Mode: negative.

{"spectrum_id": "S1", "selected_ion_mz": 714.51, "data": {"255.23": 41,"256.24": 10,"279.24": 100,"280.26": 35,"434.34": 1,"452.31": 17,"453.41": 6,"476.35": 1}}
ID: Ion formula probably C39H73NO8P-. A better scan would help confirm this.

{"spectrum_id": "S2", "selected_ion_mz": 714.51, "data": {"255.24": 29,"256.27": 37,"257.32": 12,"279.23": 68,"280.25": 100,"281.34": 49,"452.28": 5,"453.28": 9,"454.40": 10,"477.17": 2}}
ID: Composition C39H73NO8P-; not identified further.

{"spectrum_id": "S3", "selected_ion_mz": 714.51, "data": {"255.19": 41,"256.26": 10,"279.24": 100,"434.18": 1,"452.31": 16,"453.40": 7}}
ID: Ion formula probably C39H73NO8P-.

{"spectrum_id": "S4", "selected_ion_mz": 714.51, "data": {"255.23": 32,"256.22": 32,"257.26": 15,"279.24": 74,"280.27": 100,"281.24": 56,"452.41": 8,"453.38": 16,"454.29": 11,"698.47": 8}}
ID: Ion formula probably C39H73NO8P-.

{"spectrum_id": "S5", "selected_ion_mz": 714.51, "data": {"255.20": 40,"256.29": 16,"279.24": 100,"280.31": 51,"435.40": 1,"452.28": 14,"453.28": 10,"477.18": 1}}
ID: Likely the lipid PE 34:2 (C39H74NO8P, [M-H]-). (p = 0.75).

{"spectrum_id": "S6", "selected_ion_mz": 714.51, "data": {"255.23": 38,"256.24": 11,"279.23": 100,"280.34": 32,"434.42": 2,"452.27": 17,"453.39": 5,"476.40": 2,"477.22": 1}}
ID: A weak lead: PE 34:2, C39H74NO8P, [M-H]-. (p = 0.64).

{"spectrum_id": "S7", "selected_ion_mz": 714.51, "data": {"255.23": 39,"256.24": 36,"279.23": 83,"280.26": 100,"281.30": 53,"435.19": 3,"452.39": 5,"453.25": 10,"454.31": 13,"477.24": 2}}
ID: Likely the lipid PE 34:2 (C39H74NO8P, [M-H]-). (p = 0.89).

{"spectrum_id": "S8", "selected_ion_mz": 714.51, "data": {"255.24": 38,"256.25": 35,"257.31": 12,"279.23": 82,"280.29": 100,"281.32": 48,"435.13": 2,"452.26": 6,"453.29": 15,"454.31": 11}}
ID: Ion formula probably C39H73NO8P-.

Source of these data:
Mass spectrometer: LTQ-FT
